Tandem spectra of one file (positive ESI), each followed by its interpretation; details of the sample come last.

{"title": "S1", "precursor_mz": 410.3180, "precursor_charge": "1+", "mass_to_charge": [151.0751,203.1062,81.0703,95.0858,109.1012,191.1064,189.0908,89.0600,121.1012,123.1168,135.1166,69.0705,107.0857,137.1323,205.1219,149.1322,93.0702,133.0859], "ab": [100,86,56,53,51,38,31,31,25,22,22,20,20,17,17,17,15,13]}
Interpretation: Small ions: 149.1322 C11H17+, 137.1323 C10H17+, 135.1166 C10H15+, 133.0859 C6H13O3+, 123.1168 C9H15+, 121.1012 C9H13+, 109.1012 C8H13+, 107.0857 C8H11+, 95.0858 C7H11+, 93.0702 C7H9+, 89.0600 C4H9O2+, 81.0703 C6H9+. Eluted at 3547 s.

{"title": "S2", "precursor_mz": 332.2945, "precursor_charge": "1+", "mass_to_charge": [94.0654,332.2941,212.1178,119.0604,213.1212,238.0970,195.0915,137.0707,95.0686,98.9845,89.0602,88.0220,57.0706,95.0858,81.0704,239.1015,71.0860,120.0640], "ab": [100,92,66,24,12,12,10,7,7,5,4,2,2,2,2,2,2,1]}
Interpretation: [M+H]+ of C22H37NO; a weak lead is N-phenylhexadecanamide, CCCCCCCCCCCCCCCC(=O)Nc1ccccc1 or something close to it. Eluted at 3518 s.

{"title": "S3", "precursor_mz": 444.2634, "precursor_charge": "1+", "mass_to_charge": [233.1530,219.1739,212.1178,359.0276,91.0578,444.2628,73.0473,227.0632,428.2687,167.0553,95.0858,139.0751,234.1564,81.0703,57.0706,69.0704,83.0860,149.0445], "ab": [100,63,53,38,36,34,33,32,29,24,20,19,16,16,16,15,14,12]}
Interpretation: Small ions: 149.0445 C5H9O5+, 95.0858 C7H11+, 83.0860 C6H11+, 81.0703 C6H9+, 69.0704 C5H9+. Eluted at 3551 s.

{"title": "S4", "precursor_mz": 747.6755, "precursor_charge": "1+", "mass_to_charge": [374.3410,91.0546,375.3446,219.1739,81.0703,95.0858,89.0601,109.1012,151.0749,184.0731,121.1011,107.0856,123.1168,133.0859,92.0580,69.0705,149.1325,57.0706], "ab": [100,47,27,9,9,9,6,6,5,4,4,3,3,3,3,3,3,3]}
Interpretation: Tentative composition C50H87N2O2+. Another ion of the same compound would help confirm this. Eluted at 3535 s.

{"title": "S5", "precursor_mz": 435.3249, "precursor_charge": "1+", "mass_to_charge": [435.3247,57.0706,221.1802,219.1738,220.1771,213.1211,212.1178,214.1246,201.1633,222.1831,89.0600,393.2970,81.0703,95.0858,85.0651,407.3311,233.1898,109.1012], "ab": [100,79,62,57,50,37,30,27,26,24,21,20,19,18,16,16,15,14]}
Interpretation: Neutral losses: CO to 407.3311. Small ions: 109.1012 C8H13+, 95.0858 C7H11+, 89.0600 C4H9O2+, 85.0651 C5H9O+, 81.0703 C6H9+. Eluted at 3519 s.

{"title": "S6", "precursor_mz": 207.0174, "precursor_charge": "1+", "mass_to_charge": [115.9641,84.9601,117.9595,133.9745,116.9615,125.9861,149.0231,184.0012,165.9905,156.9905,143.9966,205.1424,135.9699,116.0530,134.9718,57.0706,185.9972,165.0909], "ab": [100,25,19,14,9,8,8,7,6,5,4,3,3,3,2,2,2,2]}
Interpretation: Reads as inorganic or metal-containing ion. (p = 0.80). Eluted at 3519 s.

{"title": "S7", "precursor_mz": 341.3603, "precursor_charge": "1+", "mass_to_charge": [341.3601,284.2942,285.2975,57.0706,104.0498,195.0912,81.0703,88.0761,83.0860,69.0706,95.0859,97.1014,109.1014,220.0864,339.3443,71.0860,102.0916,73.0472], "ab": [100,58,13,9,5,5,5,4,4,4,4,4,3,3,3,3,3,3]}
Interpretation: Small ions: 109.1014 C8H13+, 104.0498 C7H6N+, 97.1014 C7H13+, 95.0859 C7H11+, 88.0761 C4H10NO+, 83.0860 C6H11+, 81.0703 C6H9+. Eluted at 3528 s.

{"title": "S8", "precursor_mz": 770.6136, "precursor_charge": "1+", "mass_to_charge": [262.2524,263.2562,95.0858,184.0731,219.1737,81.0703,280.2632,250.2527,121.1012,109.1012,67.0549,107.0857,93.0703,83.0860,71.0863,119.0854,69.0703,97.1013], "ab": [100,18,12,10,10,10,9,9,7,7,6,6,5,5,5,4,4,4], "assignment": ["C18H32N+","","C7H11+","C9H12O4+•","C15H23O+","C6H9+","C18H34NO+","C17H32N+","C9H13+","C8H13+","C5H7+","C8H11+","C7H9+","C6H11+","C5H11+","C9H11+","C5H9+","C7H13+"]}
Interpretation: Ion C44H84NO9+, likely [M+H]+ of C44H83NO9; structure open. (p = 0.84). Eluted at 3525 s.

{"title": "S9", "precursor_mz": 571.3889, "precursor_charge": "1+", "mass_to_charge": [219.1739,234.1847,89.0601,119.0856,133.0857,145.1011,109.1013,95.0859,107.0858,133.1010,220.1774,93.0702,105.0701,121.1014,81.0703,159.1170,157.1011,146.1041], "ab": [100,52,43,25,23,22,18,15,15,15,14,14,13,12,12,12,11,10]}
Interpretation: Small ions: 159.1170 C12H15+, 157.1011 C12H13+, 145.1011 C11H13+, 133.1010 C10H13+, 133.0857 C6H13O3+, 121.1014 C9H13+, 119.0856 C9H11+, 109.1013 C8H13+, 107.0858 C8H11+, 105.0701 C8H9+, 95.0859 C7H11+, 93.0702 C7H9+, 89.0601 C4H9O2+, 81.0703 C6H9+. Eluted at 3538 s.

{"title": "S10", "precursor_mz": 447.3825, "precursor_charge": "1+", "mass_to_charge": [212.1178,57.0706,428.2689,187.0363,83.0860,165.0907,97.1015,69.0705,71.0861,219.1738,111.1170,85.1016,181.0857,179.1065,429.2726,81.0703,220.1774,95.0857], "ab": [100,100,91,89,85,80,79,78,78,65,60,55,49,38,35,30,24,24], "assignment": ["","C4H9+","","","C6H11+","C10H13O2+","C7H13+","C5H9+","C5H11+","C15H23O+","C8H15+","C6H13+","C10H13O3+","C11H15O2+","","C6H9+","","C7H11+"]}
Interpretation: Ion C29H51O3+, likely [M+H]+ of C29H50O3; structure open. (p = 0.78). Eluted at 3518 s.
Chance of each structure for C29H50O3 [M+H]+: Tocopherylquinone, CC1=C(C)C(=O)C(CCC(C)(O)CCCC(C)CCCC(C)CCCC(C)C)=C(C)C1=O 6%; Cc1c(O)c(C)c2c(c1CO)OC(C)(CCCC(C)CCCC(C)CCCC(C)C)CC2 6%; CC1=C(C)C2=C(CCC(C)(CCCC(C)CCCC(C)CCCC(C)C)O2)C(C)(O)C1=O 3%; none of these 85%

{"title": "S11", "precursor_mz": 540.5344, "precursor_charge": "1+", "mass_to_charge": [256.2628,311.2937,89.0601,219.1740,540.5344,133.0858,284.2939,283.2625,257.2663,312.2972,95.0859,81.0703,121.1012,93.0702,109.1014,107.0857,88.0761,119.0854], "ab": [100,72,38,34,32,23,21,19,19,16,12,12,11,8,8,7,6,6], "assignment": ["C16H34NO+","","","C15H23O+","precursor","","","C18H35O2+","","","C7H11+","C6H9+","C9H13+","C7H9+","C8H13+","C8H11+","","C9H11+"]}
Interpretation: Tentative composition C34H70NO3+. (p = 0.82). Eluted at 3543 s.

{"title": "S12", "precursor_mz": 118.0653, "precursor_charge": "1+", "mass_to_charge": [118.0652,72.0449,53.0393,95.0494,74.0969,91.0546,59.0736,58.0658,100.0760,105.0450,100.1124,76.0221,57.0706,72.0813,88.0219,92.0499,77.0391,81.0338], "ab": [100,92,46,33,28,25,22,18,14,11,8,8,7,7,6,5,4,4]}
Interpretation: Composition C8H8N+; not identified further. Eluted at 3531 s.

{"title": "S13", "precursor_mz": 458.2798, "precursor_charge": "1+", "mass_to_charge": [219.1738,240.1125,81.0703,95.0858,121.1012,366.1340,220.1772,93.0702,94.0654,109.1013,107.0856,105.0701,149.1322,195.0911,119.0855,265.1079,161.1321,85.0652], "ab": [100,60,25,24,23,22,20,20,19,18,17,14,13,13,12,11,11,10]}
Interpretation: Small ions: 149.1322 C11H17+, 121.1012 C9H13+, 119.0855 C9H11+, 109.1013 C8H13+, 107.0856 C8H11+, 105.0701 C8H9+, 95.0858 C7H11+, 94.0654 C6H8N+, 93.0702 C7H9+, 85.0652 C5H9O+, 81.0703 C6H9+. Eluted at 3549 s.

{"title": "S14", "precursor_mz": 438.3788, "precursor_charge": "1+", "mass_to_charge": [89.0600,133.0858,57.0706,95.0858,81.0703,85.0652,239.1484,109.1014,219.1735,71.0861,69.0705,83.0860,121.1012,85.1016,164.1066,177.1122,97.1015,93.0702], "ab": [100,62,39,22,21,20,16,15,13,12,11,9,9,8,8,8,7,7], "assignment": ["","","C4H9+","C7H11+","C6H9+","C5H9O+","C10H23O6+","C8H13+","","C5H11+","C5H9+","C6H11+","C9H13+","C6H13+","C10H14NO+","","C7H13+","C7H9+"]}
Interpretation: Ion C23H52NO6+, likely [M+NH4]+ of C23H48O6; structure open. Likely class: Organooxygen compounds. This scan alone may not settle the call. (p = 0.89). Eluted at 3522 s.
Chance of each structure for C23H48O6 [M+NH4]+: 2-[2-[2-[2-(2-tridecoxyethoxy)ethoxy]ethoxy]ethoxy]ethanol, CCCCCCCCCCCCCOCCOCCOCCOCCOCCO 23%; none of these 77%

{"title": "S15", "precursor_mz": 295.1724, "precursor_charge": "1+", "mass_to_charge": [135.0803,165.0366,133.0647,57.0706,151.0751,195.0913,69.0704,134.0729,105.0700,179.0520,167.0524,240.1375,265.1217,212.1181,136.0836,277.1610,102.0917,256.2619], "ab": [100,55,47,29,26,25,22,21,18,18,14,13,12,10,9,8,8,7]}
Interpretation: Small ions: 135.0803 C9H11O+, 105.0700 C8H9+, 69.0704 C5H9+. Formula candidates: C17H27O2S+ 0.45. Eluted at 3520 s.

{"title": "S16", "precursor_mz": 279.2065, "precursor_charge": "1+", "mass_to_charge": [219.1739,149.0231,220.1773,57.0706,81.0704,95.0858,150.0267,109.1012,163.1113,83.0859,249.0906,69.0704,93.0702,58.0658,67.0548,97.1015,245.2263,71.0861], "ab": [100,44,18,8,7,6,4,4,4,4,3,3,3,3,3,3,3,2], "assignment": ["C15H23O+","","","C4H9+","C6H9+","C7H11+","","","","","","","","","","","",""]}
Interpretation: Tentative composition C16H27N2O2+. (p = 0.68). Eluted at 3543 s.
Chance of each structure for C16H26N2O2 [M+H]+: (3,5-ditert-butyl-4-hydroxyphenyl)methylurea, CC(C)(C)c1cc(CNC(N)=O)cc(C(C)(C)C)c1O 13%; CN(Cc1cc(C(C)(C)C)c(O)c(C(C)(C)C)c1)N=O (in silico) 9%; none of these 78%

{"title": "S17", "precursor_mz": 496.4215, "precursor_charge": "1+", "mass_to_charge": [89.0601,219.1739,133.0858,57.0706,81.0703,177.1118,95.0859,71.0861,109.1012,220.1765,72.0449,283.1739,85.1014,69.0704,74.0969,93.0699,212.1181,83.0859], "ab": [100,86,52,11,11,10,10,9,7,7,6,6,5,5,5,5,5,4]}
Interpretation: Small ions: 133.0858 C6H13O3+, 109.1012 C8H13+, 95.0859 C7H11+, 89.0601 C4H9O2+, 85.1014 C6H13+, 81.0703 C6H9+, 74.0969 C4H12N+, 72.0449 C3H6NO+, 69.0704 C5H9+. Eluted at 3531 s.

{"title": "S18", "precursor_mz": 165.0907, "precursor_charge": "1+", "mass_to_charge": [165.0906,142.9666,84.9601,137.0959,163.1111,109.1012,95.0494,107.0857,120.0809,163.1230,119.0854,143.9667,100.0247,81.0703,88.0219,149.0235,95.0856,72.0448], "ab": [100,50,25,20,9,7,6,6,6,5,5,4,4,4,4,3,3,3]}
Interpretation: Neutral losses: CO to 137.0959. Small ions: 137.0959 C9H13O+, 120.0809 C8H10N+, 119.0854 C9H11+, 109.1012 C8H13+, 107.0857 C8H11+, 95.0856 C7H11+, 95.0494 C6H7O+, 81.0703 C6H9+. Eluted at 3544 s.

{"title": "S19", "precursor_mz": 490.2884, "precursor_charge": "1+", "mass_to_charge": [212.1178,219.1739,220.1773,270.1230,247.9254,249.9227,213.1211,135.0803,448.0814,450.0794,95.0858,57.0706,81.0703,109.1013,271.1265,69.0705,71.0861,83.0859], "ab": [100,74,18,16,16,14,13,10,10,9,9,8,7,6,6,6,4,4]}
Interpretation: Small ions: 135.0803 C9H11O+, 109.1013 C8H13+, 95.0858 C7H11+, 81.0703 C6H9+. Formula candidates: C24H41N3NaO6+ 0.09. Eluted at 3544 s.

{"title": "S20", "precursor_mz": 171.1491, "precursor_charge": "1+", "mass_to_charge": [171.1488,89.0713,130.1589,72.0449,83.0859,92.0498,93.0577,57.0706,109.1015,131.1625,155.0851,143.0854,55.0549,90.0745,131.0849,128.1429,145.1007,67.0548], "ab": [100,81,53,45,11,10,9,5,5,5,4,4,4,3,3,3,3,3], "assignment": ["precursor","C3H9N2O+","","C3H6NO+","C6H11+","C6H6N+","C6H7N+•","C4H9+","C8H13+","","","","C4H7+","","","","",""]}
Interpretation: [M+H]+ of C9H18N2O; best candidate, uncertain: 3-Cyclohexyl-1,1-dimethylurea, CN(C)C(=O)NC1CCCCC1. (p = 0.51). Eluted at 3534 s.
Chance of each structure for C9H18N2O [M+H]+: 3-Cyclohexyl-1,1-dimethylurea, CN(C)C(=O)NC1CCCCC1 51%; none of these 49%

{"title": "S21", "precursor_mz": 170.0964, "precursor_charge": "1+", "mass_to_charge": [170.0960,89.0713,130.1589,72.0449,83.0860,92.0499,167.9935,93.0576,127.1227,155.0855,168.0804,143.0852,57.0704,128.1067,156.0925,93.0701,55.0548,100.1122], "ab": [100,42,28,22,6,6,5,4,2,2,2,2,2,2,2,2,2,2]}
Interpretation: Composition C12H12N+; not identified further. Eluted at 3524 s.

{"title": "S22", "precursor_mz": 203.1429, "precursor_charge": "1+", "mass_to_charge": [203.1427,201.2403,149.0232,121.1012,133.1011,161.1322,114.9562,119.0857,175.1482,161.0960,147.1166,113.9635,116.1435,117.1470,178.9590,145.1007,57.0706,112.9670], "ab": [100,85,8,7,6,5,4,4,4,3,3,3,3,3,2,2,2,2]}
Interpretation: Tentative composition C14H19O+. Eluted at 3533 s.

{"title": "S23", "precursor_mz": 338.3413, "precursor_charge": "1+", "mass_to_charge": [83.0859,338.3409,97.1014,69.0704,81.0703,57.0706,95.0858,111.1170,71.0861,135.1167,109.1013,121.1012,88.0219,114.0914,149.1322,67.0548,72.0450,100.0760], "ab": [100,92,88,77,65,65,63,44,43,42,42,37,34,34,31,27,27,26], "assignment": ["C6H11+","precursor","C7H13+","C5H9+","C6H9+","C4H9+","C7H11+","C8H15+","C5H11+","C10H15+","C8H13+","C9H13+","","C6H12NO+","C11H17+","C5H7+","C3H6NO+","C5H10NO+"]}
Interpretation: Probably FA 22:1 amide, C22H43NO, as [M+H]+. (p = 0.85). Eluted at 3550 s.

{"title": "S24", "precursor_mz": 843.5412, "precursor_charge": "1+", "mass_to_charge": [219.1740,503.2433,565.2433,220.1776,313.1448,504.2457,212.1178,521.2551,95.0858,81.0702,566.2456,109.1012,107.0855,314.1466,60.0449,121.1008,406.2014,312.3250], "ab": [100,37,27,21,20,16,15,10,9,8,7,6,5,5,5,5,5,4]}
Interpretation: Small ions: 109.1012 C8H13+, 107.0855 C8H11+, 95.0858 C7H11+, 81.0702 C6H9+, 60.0449 C2H6NO+. Eluted at 3531 s.

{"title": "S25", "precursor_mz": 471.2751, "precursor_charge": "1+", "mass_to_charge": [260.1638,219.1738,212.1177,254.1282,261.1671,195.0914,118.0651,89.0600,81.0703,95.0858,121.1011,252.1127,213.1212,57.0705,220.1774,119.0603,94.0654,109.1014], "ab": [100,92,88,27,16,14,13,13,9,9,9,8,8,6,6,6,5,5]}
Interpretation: Small ions: 121.1011 C9H13+, 119.0603 C7H7N2+, 118.0651 C8H8N+, 109.1014 C8H13+, 95.0858 C7H11+, 94.0654 C6H8N+, 89.0600 C4H9O2+, 81.0703 C6H9+. Eluted at 3521 s.

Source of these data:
Source: Nelumbo nucifera
Acquired on: Q Exactive
Study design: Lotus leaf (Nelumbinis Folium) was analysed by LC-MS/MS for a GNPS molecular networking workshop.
Method: Q Exactive
Material: leaf
Study: Workshop molecular network
Tags: Lotus leaf (Nelumbinis Folium), GNPS
MassIVE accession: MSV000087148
